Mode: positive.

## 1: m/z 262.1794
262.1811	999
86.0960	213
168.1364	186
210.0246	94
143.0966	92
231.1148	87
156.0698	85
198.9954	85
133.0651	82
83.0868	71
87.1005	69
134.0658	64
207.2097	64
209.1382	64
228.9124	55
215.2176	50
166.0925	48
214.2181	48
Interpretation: Tentative composition C16H24NO2+. Observed at 4.2 min.

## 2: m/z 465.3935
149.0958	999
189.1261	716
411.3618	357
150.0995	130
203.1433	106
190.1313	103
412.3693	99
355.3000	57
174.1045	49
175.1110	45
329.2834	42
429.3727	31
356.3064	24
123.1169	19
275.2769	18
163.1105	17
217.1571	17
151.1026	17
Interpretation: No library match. No formula scored well. Precursor loses 3 H2O to 411.3618. Fragments with one fitting formula: 149.0958 C10H13O+. Observed at 5.8 min.

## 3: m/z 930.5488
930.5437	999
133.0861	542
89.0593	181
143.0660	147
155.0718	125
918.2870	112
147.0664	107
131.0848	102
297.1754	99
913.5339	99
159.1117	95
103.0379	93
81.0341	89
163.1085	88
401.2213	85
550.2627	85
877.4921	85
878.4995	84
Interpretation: Tentative composition C40H84NO22+. Another ion of the same compound would help confirm this. Observed at 3.4 min.

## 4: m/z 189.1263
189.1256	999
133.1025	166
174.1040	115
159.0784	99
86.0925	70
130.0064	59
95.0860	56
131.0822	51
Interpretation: Tentative composition C13H17O+. Possibly formed in the source. Observed at 7.2 min.

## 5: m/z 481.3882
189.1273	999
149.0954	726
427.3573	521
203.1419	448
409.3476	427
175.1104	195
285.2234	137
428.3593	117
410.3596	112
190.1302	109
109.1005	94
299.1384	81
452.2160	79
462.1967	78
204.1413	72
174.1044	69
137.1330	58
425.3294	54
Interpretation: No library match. Ranked ion formulas (unconfirmed): C29H53O5+ (score 0.70, explains 45%). Top candidate: [M+H]+ of C29H52O5. Assuming C29H53O5+: fragment formulas: 427.3573 C29H47O2+, 203.1419 C14H19O+, 189.1273 C13H17O+, 149.0954 C10H13O+, 137.1330 C10H17+, 109.1005 C8H13+. Precursor loses 3 H2O to 427.3573. Observed at 4.8 min.

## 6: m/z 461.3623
165.0911	999	C10H13O2+
166.0947	243
149.0976	185
265.1783	142	C16H25O3+
461.3618	127	C29H49O4+ precursor
121.1012	94	C9H13+
205.1552	90
147.1165	80	C11H15+
137.0952	74	C9H13O+
135.1169	73	C10H15+
107.0834	71
325.2056	70
441.3376	68
163.1126	57
187.1475	56	C14H19+
189.1262	56	C13H17O+
459.2843	47
205.1177	46
Interpretation: Tentatively 13'-carboxy-alpha-tocopherol, Cc1c(C)c2c(c(C)c1O)CCC(C)(CCCC(C)CCCC(C)CCCC(C)C(=O)O)O2 or a related isomer (C29H48O4, [M+H]+). Observed at 5.3 min.
Chance of each structure for C29H48O4 [M+H]+: 13'-carboxy-alpha-tocopherol, Cc1c(C)c2c(c(C)c1O)CCC(C)(CCCC(C)CCCC(C)CCCC(C)C(=O)O)O2: 0.56; other: 0.44

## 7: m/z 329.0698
329.0688	999	C15H13N4O3S+ precursor
226.0421	577	C12H8N3S+
283.0645	265	C14H11N4OS+
327.1354	84
227.0484	75
117.0558	65
311.1656	63
327.1917	62
254.0406	62
284.0688	60
202.0423	56	C10H8N3S+
86.0984	45
285.0635	40
268.1159	39
169.0732	38
228.0539	36
312.0817	36
312.1217	33
Interpretation: Ion C15H13N4O3S+, likely [M+H]+ of C15H12N4O3S; structure open. Observed at 2.5 min.
Chance of each structure for C15H12N4O3S [M+H]+: Cabbage identification factor 2, O=C(O)CNC(=O)C1CSc2ncc3c4ccccc4nc-3n21: 0.21; O=C(O)CNC(=O)c1ccc(Nc2ncnc3ccsc23)cc1: 0.08; other: 0.71

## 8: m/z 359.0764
341.0654	999	C18H13O7+
299.0522	655
137.0231	192	C7H5O3+
357.1514	140
342.0670	130
179.0327	114	C9H7O4+
253.0513	95
300.0545	94
357.1900	85
271.0549	80
181.0498	71	C9H9O4+
359.0779	71	C18H15O8+ precursor
81.0325	70	C5H5O+
120.0825	70
249.0413	65
231.0255	57
229.1132	57
164.0713	56
Interpretation: Tentative composition C18H15O8+. Observed at 2.6 min.

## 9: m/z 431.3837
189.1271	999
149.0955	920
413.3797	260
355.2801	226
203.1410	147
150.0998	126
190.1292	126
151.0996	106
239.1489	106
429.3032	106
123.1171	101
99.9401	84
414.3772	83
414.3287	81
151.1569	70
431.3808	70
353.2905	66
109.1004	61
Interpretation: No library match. Ranked ion formulas (unconfirmed): C24H51N2O4+ (score 0.33, explains 45%). Fragments with one fitting formula: 123.1171 C9H15+, 109.1004 C8H13+. Observed at 7.3 min.

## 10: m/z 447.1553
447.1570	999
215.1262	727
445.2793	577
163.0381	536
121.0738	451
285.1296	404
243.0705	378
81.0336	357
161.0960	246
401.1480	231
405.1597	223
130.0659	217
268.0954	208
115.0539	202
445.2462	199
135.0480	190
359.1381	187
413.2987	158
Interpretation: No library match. No formula scored well. Fragments with one fitting formula: 115.0539 C9H7+, 81.0336 C5H5O+. Observed at 4.1 min.

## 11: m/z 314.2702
76.0397	999	C2H6NO2+
314.2672	159	C18H36NO3+ precursor
239.2387	120
95.0837	116
109.0979	113
296.2551	98
209.9019	96
97.0987	94
296.2914	92
275.2077	65
275.7601	65
312.1634	63
241.2427	59
312.2567	59
99.0471	57
129.0701	57	C10H9+
137.1321	55	C10H17+
295.2308	55
Interpretation: Tentatively N-palmitoylglycine, CCCCCCCCCCCCCCCC(=O)NCC(=O)O or a related isomer (C18H35NO3, [M+H]+). A better scan would help confirm this. Observed at 6.7 min.
Chance of each structure for C18H35NO3 [M+H]+: N-palmitoylglycine, CCCCCCCCCCCCCCCC(=O)NCC(=O)O: 0.52; other: 0.48

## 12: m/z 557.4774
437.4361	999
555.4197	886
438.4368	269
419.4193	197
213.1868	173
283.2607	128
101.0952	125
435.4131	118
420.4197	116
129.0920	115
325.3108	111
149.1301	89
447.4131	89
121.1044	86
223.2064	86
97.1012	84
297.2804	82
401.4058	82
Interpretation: Tentative composition C33H65O6+. Observed at 8.6 min.

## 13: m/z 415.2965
188.0699	999	C11H10NO2+
205.0958	626	C11H13N2O2+
159.0906	330	C10H11N2+
146.0586	217
415.2976	182	C25H39N2O3+ precursor
413.2865	129
189.0708	124
163.1460	123
234.2288	115
233.2265	103	C17H29+
397.2777	103
206.1001	100
121.1013	85	C9H13+
151.0770	81
144.0813	71	C10H10N+
149.1319	71	C11H17+
413.3272	70
151.1457	69
Interpretation: Tentatively Trp-C14:0, CCCCCCCCCCCCCC(=O)NC(Cc1c[nH]c2ccccc12)C(=O)O or a related isomer (C25H38N2O3, [M+H]+). Observed at 6.7 min.
Chance of each structure for C25H38N2O3 [M+H]+: Trp-C14:0, CCCCCCCCCCCCCC(=O)NC(Cc1c[nH]c2ccccc12)C(=O)O: 0.22; other: 0.78

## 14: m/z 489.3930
311.2935	999	C20H39O2+
312.2903	193
489.3941	182	C31H53O4+ precursor
105.0323	181	C7H5O+
349.3509	148
367.3571	108	C24H47O2+
471.3782	99
121.0997	66
113.1327	44	C8H17+
125.1317	44	C9H17+
209.1525	43	C13H21O2+
211.1119	43	C15H15O+
289.2914	43
225.2588	41
279.2967	41
109.1011	40	C8H13+
227.2011	39
487.3707	39
Interpretation: Tentative composition C31H53O4+. Observed at 8.4 min.

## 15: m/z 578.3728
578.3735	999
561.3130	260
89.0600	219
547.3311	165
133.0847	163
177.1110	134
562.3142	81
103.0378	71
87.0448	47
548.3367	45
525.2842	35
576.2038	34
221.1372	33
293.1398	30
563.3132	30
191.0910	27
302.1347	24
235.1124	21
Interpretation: Ion C25H56NO13+, likely [M+NH4]+ of C25H52O13; structure open. Observed at 2.9 min.

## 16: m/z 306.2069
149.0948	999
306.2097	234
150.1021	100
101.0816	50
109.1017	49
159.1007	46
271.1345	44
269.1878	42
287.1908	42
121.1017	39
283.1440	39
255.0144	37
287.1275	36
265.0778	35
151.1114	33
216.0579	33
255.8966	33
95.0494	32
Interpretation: Composition C18H28NO3+; not identified further. A better scan would help confirm this. Observed at 4.5 min.

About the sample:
Sample origin: Homo sapiens
Acquired on: maXis impact HD
Material: stool (fecal swab)
Extract: 90% ethanol-water
Method: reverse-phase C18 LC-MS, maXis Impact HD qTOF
Data set: American Gut Phase 1 - Metabolomics
MassIVE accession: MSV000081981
